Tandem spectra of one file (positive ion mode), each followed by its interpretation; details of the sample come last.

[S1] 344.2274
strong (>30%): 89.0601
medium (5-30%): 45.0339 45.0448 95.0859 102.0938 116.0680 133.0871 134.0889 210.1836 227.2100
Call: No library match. Formula: undetermined. Low-mass fragments fit 95.0859 C7H11+, 89.0601 C4H9O2+, 45.0339 C2H5O+. Possible markers: 89.0601 (polyethylene glycol unit). Observed at 16.4 min.

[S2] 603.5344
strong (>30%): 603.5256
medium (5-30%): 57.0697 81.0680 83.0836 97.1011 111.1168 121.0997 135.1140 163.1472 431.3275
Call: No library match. Formula: undetermined. Low-mass fragments fit 111.1168 C8H15+, 97.1011 C7H13+, 57.0697 C4H9+. Observed at 17.1 min.

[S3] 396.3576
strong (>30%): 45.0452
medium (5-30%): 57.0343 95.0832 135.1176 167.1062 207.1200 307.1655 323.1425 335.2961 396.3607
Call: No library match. Tentative formulas, best first: C23H46N3O2+, score 0.27. Low-mass fragments fit 135.1176 C10H15+, 57.0343 C3H5O+. Observed at 17.3 min.

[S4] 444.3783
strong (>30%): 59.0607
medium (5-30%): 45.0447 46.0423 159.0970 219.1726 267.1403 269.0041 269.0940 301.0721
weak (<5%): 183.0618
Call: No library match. Tentative formulas, best first: C24H50N3O4+, score 0.14. Low-mass fragments fit 59.0607 C2H7N2+. Observed at 17.5 min.

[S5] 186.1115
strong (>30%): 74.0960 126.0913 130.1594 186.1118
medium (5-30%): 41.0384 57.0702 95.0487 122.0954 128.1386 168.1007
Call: Likely formula C9H15NO3 ([M+H]+, ion C9H16NO3+). Confidence 0.85. Observed at 17.6 min.
Chance of each structure for C9H15NO3 [M+H]+: Ecgonine, CN1C2CCC1C(C(=O)O)C(O)C2, p=0.11; something else, p=0.89
Peak assignments: m/z 186.1118 C9H16NO3+ (precursor); m/z 168.1007 C9H14NO2+ loss of H2O; m/z 126.0913 C7H12NO+ loss of C2H4O2; m/z 122.0954 C8H12N+ loss of CH2O2 + H2O; m/z 95.0487 C6H7O+ loss of C3H9NO2; m/z 74.0960 C4H12N+ loss of C5H4O3; m/z 57.0702 C4H9+ loss of C5H7NO3; m/z 41.0384 C3H5+ loss of C6H11NO3

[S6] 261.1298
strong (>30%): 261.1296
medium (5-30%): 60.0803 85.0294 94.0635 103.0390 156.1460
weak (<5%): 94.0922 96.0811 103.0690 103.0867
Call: The ion is C10H22NaO6+. Another ion of the same compound would help confirm this. Observed at 17.6 min.

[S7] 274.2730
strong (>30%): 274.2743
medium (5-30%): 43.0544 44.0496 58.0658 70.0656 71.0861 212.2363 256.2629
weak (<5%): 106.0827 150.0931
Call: [M+H]+ of C16H35NO2; a weak lead is Lauryldiethanolamine, CCCCCCCCCCCCN(CCO)CCO or something close to it. Confidence 0.63. Observed at 17.7 min.
Chance of each structure: Lauryldiethanolamine, CCCCCCCCCCCCN(CCO)CCO as [M+H]+, p=0.63; Palmitic acid, CCCCCCCCCCCCCCCC(=O)O as [M+NH4]+, p=0.20; something else, p=0.17
Peak assignments: m/z 274.2743 C16H36NO2+ (precursor); m/z 256.2629 C16H34NO+ loss of H2O; m/z 212.2363 C14H30N+ loss of C2H6O2; m/z 71.0861 C5H11+; m/z 70.0656 C4H8N+; m/z 58.0658 C3H8N+; m/z 44.0496 C2H6N+; m/z 43.0544 C3H7+

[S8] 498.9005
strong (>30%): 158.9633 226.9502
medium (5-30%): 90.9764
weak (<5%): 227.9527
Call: Reads as inorganic or metal-containing ion. Confidence 0.80. Observed at 17.8 min.

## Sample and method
Organism: Homo sapiens
Instrument: 6545 Q-TOF LC/MS
Sample: dose: 5 uL injection
Title: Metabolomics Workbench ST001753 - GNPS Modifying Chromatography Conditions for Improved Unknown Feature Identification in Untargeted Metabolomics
Tags: GNPS
Accession: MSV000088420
